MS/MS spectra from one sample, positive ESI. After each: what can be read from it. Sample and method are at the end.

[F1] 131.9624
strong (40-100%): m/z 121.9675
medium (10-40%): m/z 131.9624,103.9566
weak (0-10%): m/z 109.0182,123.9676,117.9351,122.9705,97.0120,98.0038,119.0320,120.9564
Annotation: Reads as inorganic or metal-containing ion. Observed at 10.7 min.

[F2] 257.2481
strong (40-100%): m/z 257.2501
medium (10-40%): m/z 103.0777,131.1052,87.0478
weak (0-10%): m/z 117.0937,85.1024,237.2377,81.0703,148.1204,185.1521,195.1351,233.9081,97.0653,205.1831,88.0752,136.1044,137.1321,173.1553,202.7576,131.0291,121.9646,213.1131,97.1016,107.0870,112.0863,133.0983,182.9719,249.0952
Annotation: Unknown. Observed at 10.8 min.

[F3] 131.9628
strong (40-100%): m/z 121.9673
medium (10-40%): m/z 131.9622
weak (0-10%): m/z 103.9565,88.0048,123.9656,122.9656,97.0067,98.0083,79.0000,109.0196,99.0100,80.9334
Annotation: Reads as inorganic or metal-containing ion. Observed at 10.9 min.

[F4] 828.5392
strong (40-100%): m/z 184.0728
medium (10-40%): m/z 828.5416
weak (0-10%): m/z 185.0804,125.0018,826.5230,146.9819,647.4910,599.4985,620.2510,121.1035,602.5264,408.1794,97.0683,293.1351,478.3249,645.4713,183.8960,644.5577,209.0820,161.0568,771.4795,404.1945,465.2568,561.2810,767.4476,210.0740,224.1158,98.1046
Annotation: Likely formula C44H78NO11P ([M+H]+, ion C44H79NO11P+). Class: Glycerophospholipids. Observed at 10.8 min.
Peak formulas, by exact mass: 184.0728 C5H15NO4P+; 185.0804 C9H13O4+; 828.5416 precursor
Ranked candidates for C44H78NO11P [M+H]+: 22% CCCCCC=CCC1C(=CC2OC2CCCC(=O)OC(COC(=O)CCCCCCCCCCCCCCC)COP(=O)([O-])OCC[N+](C)(C)C)C(=O)CC1O; 3% CCCCCCC=CCCCCCCCC(=O)OCC(COP(=O)([O-])OCC[N+](C)(C)C)OC(=O)CCCC=CCC1C(=O)CC(O)C1C=CC(O)CCCCC; 75% none of these

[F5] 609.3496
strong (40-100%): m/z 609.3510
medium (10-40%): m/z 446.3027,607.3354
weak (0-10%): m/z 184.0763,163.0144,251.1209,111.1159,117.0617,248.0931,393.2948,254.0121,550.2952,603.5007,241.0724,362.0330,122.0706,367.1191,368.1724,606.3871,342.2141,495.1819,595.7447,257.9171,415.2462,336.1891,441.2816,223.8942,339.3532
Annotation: Unknown. Observed at 10.9 min.

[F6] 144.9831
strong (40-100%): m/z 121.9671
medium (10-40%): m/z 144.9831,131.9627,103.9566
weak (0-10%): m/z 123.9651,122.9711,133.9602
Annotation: Reads as inorganic or metal-containing ion. A better scan would help confirm this. Observed at 10.8 min.

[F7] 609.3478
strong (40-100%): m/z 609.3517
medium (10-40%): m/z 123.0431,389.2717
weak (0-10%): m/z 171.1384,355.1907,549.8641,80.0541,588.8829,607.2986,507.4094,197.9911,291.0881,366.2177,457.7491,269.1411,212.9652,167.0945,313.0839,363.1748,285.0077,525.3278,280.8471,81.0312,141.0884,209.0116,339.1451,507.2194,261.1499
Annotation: No confident match or formula. Observed at 10.7 min.

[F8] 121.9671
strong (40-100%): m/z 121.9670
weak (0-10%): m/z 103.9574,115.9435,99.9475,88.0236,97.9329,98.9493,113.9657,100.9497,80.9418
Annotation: Reads as inorganic or metal-containing ion. Observed at 10.8 min.

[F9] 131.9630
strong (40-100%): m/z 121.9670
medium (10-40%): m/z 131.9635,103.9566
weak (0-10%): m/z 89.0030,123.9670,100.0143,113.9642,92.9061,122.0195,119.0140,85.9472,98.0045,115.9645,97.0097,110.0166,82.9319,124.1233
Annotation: Reads as inorganic or metal-containing ion. Observed at 10.9 min.

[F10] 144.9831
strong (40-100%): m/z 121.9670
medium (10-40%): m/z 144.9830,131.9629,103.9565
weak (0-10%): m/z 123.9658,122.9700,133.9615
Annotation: Ion formula probably C5H2N2NaS+. This spectrum alone may not be enough to confirm it. Much of the strong signal is not assigned to this ion. Observed at 10.8 min.

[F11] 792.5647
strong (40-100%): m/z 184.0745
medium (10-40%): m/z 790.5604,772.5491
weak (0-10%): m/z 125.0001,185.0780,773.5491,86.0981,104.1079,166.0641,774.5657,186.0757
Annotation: Ion formula probably C42H81NO10P+. The selected precursor is its M+2 isotope peak. Observed at 10.9 min.

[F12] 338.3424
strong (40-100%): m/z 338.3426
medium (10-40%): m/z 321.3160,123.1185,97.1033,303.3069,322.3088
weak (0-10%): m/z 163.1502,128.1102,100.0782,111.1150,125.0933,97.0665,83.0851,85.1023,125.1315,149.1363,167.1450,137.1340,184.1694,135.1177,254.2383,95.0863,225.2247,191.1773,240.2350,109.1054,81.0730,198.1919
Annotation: Likely the lipid FA 22:1 amide (C22H43NO, [M+H]+). Observed at 10.9 min.

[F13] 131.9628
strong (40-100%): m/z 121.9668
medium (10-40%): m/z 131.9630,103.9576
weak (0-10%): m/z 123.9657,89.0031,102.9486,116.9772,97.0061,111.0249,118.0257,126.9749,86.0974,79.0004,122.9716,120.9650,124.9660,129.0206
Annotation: Reads as inorganic or metal-containing ion. Observed at 10.8 min.

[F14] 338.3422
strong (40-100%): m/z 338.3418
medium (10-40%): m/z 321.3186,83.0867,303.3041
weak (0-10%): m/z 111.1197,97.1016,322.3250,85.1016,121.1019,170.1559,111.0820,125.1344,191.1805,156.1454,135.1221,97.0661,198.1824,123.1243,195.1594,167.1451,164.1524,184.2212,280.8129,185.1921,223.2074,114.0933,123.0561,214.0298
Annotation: Composition C22H44NO+; not identified further. Observed at 10.8 min.

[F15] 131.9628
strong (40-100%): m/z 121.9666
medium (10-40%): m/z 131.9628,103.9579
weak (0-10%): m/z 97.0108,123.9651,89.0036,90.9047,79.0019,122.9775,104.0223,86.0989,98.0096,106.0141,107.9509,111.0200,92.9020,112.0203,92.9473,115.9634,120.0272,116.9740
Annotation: Reads as inorganic or metal-containing ion. Observed at 10.8 min.

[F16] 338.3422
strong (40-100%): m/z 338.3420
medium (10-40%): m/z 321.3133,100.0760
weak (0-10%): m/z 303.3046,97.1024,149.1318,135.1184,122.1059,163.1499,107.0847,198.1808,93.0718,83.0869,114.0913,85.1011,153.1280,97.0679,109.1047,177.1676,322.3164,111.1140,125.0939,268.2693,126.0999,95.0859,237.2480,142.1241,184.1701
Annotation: Likely the lipid FA 22:1 amide (C22H43NO, [M+H]+). Observed at 10.8 min.

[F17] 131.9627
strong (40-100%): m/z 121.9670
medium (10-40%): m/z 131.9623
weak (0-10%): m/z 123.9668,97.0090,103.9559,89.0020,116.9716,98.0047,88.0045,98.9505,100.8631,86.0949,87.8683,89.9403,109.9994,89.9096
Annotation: Reads as inorganic or metal-containing ion. Observed at 10.9 min.

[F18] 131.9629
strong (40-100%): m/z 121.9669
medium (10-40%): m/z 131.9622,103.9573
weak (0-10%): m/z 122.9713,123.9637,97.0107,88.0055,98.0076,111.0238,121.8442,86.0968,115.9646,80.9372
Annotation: Reads as inorganic or metal-containing ion. Observed at 10.8 min.

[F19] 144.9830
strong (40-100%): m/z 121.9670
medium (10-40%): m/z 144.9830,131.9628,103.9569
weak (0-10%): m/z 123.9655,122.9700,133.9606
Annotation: Reads as inorganic or metal-containing ion. A better scan would help confirm this. Observed at 10.8 min.

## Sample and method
Organism: Mus musculus
Acquired on: maXis 4G
Preparation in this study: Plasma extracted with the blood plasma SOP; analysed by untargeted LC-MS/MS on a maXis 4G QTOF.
Group: germ-free mouse
Data set: Nobel twin study blood plasma
